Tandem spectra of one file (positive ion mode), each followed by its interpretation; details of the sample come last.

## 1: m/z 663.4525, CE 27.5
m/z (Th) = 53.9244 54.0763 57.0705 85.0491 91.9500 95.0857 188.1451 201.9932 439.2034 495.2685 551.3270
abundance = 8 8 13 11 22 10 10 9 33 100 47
label = - - [C4H9+] - - [C7H11+] - - [C26H32O4P+] [C30H40O4P+] [C34H48O4P+]
-> Likely Tris(2,4-di-tert-butylphenyl)phosphate, CC(C)(C)c1ccc(OP(=O)(Oc2ccc(C(C)(C)C)cc2C(C)(C)C)Oc2ccc(C(C)(C)C)cc2C(C)(C)C)c(C(C)(C)C)c1 or a close isomer (C42H63O4P, [M+H]+). Retention 1179 s.
Possible structures for C42H63O4P [M+H]+ (probability): Tris(2,4-di-tert-butylphenyl)phosphate, CC(C)(C)c1ccc(OP(=O)(Oc2ccc(C(C)(C)C)cc2C(C)(C)C)Oc2ccc(C(C)(C)C)cc2C(C)(C)C)c(C(C)(C)C)c1: 0.37 | tris(3,5-ditert-butylphenyl) phosphate, CC(C)(C)c1cc(OP(=O)(Oc2cc(C(C)(C)C)cc(C(C)(C)C)c2)Oc2cc(C(C)(C)C)cc(C(C)(C)C)c2)cc(C(C)(C)C)c1: 0.04 | none of these: 0.59

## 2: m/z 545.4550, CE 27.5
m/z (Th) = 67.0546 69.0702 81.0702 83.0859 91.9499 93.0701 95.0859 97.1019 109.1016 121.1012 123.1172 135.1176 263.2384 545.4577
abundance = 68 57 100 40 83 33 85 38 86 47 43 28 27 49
label = [C5H7+] [C5H9+] [C6H9+] [C6H11+] - [C7H9+] [C7H11+] [C7H13+] [C8H13+] [C9H13+] [C9H15+] [C10H15+] [C18H31O+] [precursor]
-> Ion formula probably C33H62NaO4+. Another ion of the same compound would help confirm this. Retention 1179 s.

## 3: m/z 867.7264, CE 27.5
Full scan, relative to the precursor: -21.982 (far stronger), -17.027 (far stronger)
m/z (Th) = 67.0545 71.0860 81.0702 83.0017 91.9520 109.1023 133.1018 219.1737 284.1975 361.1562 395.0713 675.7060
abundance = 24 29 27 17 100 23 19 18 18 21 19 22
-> Ion formula probably C55H96NO6+. What was isolated is the M+1 isotope of that ion. Retention 1179 s.

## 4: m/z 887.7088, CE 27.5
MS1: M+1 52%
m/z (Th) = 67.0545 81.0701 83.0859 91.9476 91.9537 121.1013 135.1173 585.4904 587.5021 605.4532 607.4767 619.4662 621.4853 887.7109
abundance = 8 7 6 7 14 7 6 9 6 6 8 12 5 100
label = [C5H7+] [C6H9+] [C6H11+] - - [C9H13+] [C10H15+] - - [C38H62NaO4+] [C40H63O4+] - - [precursor]
-> Composition C56H96NaO6+; not identified further. Likely class: Glycerolipids. Another ion of the same compound would help confirm this. Retention 1180 s.

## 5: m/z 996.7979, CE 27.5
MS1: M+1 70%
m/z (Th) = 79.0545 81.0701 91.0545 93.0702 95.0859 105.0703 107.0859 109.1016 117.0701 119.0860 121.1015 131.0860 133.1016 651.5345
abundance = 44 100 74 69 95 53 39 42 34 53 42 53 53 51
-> Ion formula probably C65H104NO6+. Retention 1181 s.

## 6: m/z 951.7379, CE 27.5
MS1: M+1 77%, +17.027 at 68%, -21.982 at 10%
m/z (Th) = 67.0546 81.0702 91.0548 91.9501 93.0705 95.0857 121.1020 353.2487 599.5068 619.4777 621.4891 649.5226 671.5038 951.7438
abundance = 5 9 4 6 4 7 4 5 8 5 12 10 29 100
label = [C5H7+] [C6H9+] [C7H7+] - [C7H9+] [C7H11+] [C9H13+] - - [C41H63O4+] - - - [precursor]
-> Ion formula probably C61H100NaO6+. Retention 1181 s.

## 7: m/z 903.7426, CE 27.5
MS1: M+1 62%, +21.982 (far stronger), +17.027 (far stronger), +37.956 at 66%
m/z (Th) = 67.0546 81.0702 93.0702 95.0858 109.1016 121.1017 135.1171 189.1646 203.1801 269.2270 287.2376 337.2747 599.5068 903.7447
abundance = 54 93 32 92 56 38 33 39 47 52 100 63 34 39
label = [C5H7+] [C6H9+] [C7H9+] [C7H11+] [C8H13+] [C9H13+] [C10H15+] [C14H21+] [C15H23+] [C20H29+] [C20H31O+] [C21H37O3+] [C39H67O4+] [precursor]
-> Ion formula probably C59H99O6+. Retention 1181 s.

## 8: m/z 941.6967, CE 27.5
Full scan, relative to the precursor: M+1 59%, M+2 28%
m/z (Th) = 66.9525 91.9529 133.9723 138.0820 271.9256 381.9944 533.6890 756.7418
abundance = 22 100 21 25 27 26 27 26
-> Composition C59H98KO6+; not identified further. Another ion of the same compound would help confirm this. Much of the strong signal is not assigned to this ion. Retention 1181 s.

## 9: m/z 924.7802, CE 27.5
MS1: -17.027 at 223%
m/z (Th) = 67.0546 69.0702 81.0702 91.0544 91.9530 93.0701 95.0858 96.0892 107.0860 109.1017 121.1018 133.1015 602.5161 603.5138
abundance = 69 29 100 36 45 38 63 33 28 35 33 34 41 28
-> By mass alone: 133.1015 C10H13+, 121.1018 C9H13+, 109.1017 C8H13+, 107.0860 C8H11+, 95.0858 C7H11+, 93.0701 C7H9+, 91.0544 C7H7+, 81.0702 C6H9+, 69.0702 C5H9+, 67.0546 C5H7+. Often a marker: 91.0544 (benzyl or tropylium); isomers are possible. Retention 1181 s.

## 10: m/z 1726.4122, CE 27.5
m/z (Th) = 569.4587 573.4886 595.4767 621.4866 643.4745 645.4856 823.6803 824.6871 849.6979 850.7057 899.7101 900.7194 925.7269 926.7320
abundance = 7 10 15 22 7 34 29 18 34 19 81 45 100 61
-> Ion formula probably C112H189O12+. Another ion of the same compound would help confirm this. Much of the strong signal is not assigned to this ion. Retention 1182 s.

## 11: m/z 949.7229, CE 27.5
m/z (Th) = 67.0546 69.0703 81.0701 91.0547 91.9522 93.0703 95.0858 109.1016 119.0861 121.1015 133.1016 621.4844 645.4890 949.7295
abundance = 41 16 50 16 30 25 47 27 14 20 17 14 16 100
label = [C5H7+] [C5H9+] [C6H9+] [C7H7+] - [C7H9+] [C7H11+] [C8H13+] [C9H11+] [C9H13+] [C10H13+] [C39H66NaO4+] - [precursor]
-> Ion formula probably C61H98NaO6+. The spectrum may be mixed. Retention 1182 s.

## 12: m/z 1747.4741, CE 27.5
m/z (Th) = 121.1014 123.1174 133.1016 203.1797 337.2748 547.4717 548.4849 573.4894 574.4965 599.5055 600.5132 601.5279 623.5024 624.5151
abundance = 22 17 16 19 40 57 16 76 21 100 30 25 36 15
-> Composition C112H196NO12+; not identified further. Another ion of the same compound would help confirm this. Much of the strong signal is not assigned to this ion. Retention 1182 s.

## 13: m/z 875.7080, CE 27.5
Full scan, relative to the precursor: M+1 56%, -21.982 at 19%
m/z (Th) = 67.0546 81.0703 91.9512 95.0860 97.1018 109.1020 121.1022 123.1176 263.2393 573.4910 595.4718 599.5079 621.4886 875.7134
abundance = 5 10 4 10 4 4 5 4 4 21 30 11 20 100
label = [C5H7+] [C6H9+] - [C7H11+] [C7H13+] [C8H13+] [C9H13+] [C9H15+] [C18H31O+] - - [C39H67O4+] - [precursor]
-> Ion formula probably C55H96NaO6+. Retention 1184 s.

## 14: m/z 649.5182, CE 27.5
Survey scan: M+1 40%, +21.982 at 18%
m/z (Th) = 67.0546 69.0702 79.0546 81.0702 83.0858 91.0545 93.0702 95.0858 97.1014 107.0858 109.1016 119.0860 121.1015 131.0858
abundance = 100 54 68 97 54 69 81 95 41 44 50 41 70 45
label = [C5H7+] [C5H9+] [C6H7+] [C6H9+] [C6H11+] [C7H7+] [C7H9+] [C7H11+] [C7H13+] [C8H11+] [C8H13+] [C9H11+] [C9H13+] [C10H11+]
-> Likely formula C43H70O5 ([M+H-H2O]+, ion C43H69O4+). Retention 1184 s.

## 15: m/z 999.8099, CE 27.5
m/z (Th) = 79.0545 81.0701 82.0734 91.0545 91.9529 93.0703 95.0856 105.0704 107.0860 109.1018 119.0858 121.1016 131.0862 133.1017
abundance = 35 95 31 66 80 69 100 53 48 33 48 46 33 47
label = [C6H7+] [C6H9+] - [C7H7+] - [C7H9+] [C7H11+] [C8H9+] [C8H11+] [C8H13+] [C9H11+] [C9H13+] [C10H11+] [C10H13+]
-> Ion formula probably C64H107N2O6+. Another ion of the same compound would help confirm this. Retention 1184 s.

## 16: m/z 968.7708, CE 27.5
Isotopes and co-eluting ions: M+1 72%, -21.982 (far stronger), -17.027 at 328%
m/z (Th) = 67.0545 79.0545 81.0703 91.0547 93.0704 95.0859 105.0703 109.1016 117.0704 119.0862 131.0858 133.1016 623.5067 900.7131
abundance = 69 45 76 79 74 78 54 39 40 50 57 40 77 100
label = [C5H7+] [C6H7+] [C6H9+] [C7H7+] [C7H9+] [C7H11+] [C8H9+] [C8H13+] [C9H9+] [C9H11+] [C10H11+] [C10H13+] [C41H67O4+] [C58H94NO6+ loss of C5H8]
-> Composition C63H102NO6+; not identified further. Likely class: Glycerolipids. This scan alone may not settle the call. Retention 1184 s.

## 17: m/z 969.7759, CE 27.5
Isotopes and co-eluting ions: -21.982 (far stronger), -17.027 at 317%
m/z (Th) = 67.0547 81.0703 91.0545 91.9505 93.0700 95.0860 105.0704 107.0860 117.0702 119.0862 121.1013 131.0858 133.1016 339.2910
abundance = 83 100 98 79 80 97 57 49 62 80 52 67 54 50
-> By mass alone: 133.1016 C10H13+, 131.0858 C10H11+, 121.1013 C9H13+, 119.0862 C9H11+, 117.0702 C9H9+, 107.0860 C8H11+, 105.0704 C8H9+, 95.0860 C7H11+, 93.0700 C7H9+, 91.0545 C7H7+, 81.0703 C6H9+, 67.0547 C5H7+. Often a marker: 91.0545 (benzyl or tropylium); isomers are possible. Retention 1184 s.

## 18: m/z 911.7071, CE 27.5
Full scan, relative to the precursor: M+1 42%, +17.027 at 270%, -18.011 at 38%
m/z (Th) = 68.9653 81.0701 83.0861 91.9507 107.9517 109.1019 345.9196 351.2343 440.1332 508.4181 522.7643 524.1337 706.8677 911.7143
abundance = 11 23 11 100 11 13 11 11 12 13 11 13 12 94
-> Ion formula probably C58H96NaO6+. Another ion of the same compound would help confirm this. Much of the strong signal is not assigned to this ion. Retention 1185 s.

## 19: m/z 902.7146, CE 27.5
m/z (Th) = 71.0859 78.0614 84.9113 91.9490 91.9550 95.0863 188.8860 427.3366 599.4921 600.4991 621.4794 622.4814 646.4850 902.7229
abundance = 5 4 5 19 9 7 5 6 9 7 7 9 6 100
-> By mass alone: 95.0863 C7H11+, 71.0859 C5H11+. Retention 1185 s.

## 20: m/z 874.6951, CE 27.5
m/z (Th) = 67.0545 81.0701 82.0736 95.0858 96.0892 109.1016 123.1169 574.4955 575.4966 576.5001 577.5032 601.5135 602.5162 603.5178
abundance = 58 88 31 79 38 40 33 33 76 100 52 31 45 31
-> Ion formula probably C55H94NaO6+. What was isolated is the M+1 isotope of that ion. The spectrum may be mixed. Retention 1185 s.

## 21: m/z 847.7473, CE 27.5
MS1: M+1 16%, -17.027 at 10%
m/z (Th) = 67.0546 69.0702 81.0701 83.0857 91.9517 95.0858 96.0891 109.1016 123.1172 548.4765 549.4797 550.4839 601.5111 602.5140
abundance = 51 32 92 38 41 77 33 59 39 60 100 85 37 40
label = [C5H7+] [C5H9+] [C6H9+] [C6H11+] - [C7H11+] - [C8H13+] [C9H15+] - [C34H63NO4+•] [C34H64NO4+] [C38H67NO4+•] [C38H68NO4+]
-> Ion formula probably C52H99N2O6+. Another ion of the same compound would help confirm this. Retention 1186 s.

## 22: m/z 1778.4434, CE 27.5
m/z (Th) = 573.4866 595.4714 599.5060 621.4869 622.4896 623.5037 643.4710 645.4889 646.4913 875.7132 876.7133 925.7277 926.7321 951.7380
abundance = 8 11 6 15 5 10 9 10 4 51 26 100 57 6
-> Ion formula probably C116H193O12+. Another ion of the same compound would help confirm this. Much of the strong signal is not assigned to this ion. Retention 1186 s.

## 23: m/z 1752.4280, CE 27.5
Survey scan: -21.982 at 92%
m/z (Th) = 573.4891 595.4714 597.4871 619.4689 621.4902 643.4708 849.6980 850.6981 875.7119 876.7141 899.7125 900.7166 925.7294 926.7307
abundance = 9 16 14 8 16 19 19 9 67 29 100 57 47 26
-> Ion formula probably C112H192NaO12+. Another ion of the same compound would help confirm this. Much of the strong signal is not assigned to this ion. Retention 1187 s.

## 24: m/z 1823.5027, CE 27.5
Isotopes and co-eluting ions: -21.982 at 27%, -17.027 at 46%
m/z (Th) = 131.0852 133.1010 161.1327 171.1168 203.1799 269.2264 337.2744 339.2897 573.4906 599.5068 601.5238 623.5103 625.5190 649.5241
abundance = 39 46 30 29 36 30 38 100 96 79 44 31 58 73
label = [C10H11+] [C10H13+] [C12H17+] [C13H15+] [C15H23+] [C20H29+] [C21H37O3+] [C21H39O3+] - - - - - -
-> Ion formula probably C118H200NO12+. Retention 1187 s.

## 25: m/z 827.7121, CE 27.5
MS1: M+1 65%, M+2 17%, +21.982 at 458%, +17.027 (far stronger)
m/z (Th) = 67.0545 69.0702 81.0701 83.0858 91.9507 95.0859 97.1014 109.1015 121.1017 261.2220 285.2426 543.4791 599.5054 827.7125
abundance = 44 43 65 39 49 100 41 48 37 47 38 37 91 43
label = [C5H7+] [C5H9+] [C6H9+] [C6H11+] - [C7H11+] [C7H13+] [C8H13+] [C9H13+] [C18H29O+] [C17H33O3+] [C36H63O3+] [C39H67O4+] [precursor]
-> Ion formula probably C53H95O6+. Retention 1187 s.

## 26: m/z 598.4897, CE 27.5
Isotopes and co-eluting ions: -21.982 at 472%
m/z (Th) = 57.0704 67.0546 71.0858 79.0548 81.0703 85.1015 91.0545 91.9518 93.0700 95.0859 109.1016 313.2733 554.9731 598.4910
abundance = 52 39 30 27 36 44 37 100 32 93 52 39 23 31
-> Ion formula probably C39H65O4+. What was isolated is the M+1 isotope of that ion. Retention 1188 s.

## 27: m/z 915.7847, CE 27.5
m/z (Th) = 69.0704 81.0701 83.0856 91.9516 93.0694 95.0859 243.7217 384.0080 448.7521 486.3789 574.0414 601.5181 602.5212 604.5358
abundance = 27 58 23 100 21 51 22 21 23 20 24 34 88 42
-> Ion formula probably C57H104NO7+. What was isolated is the M+1 isotope of that ion. The spectrum may be mixed. Retention 1188 s.

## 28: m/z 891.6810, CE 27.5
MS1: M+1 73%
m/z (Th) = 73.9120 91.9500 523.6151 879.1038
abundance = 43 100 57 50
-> Ion formula probably C55H96KO6+. Another ion of the same compound would help confirm this. Much of the strong signal is not assigned to this ion. Retention 1190 s.

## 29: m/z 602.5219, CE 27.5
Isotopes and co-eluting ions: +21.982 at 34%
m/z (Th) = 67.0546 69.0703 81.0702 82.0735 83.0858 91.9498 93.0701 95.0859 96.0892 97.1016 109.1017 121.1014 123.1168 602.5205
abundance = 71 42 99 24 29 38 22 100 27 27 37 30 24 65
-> Ion formula probably C39H69O4+. Retention 1190 s.

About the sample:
Species: Mus musculus
MS platform: Thermo Q Exactive Orbitrap
Material: blood plasma
Treatment: vehicle
Medium: control diet
Sample metadata: diet: ctrl; sample source: Plasma; chromatography: Reversed phase; Thermo Acclaim C30 (150 x 2.1mm,3um)
Project: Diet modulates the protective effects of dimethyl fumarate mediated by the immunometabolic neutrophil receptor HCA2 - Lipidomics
